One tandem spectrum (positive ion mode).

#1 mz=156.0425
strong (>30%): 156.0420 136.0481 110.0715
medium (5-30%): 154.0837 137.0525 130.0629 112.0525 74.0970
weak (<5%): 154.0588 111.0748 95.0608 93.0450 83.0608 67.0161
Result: Ion formula C5H11KNO2+; adduct and structure open. This ion alone may not settle the call. Some main peaks are unassigned, so the spectrum may be mixed. It comes off at 0.3 min.

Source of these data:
Organism or sample type: Mus musculus
Acquired on: Q Exactive Plus
Preparation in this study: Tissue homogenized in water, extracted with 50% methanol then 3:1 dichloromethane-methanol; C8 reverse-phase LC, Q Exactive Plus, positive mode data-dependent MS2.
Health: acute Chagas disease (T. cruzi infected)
Intestine segment position: C
Treatment: vehicle
Material: large intestine tissue
Time: 10 days of treatment
Project: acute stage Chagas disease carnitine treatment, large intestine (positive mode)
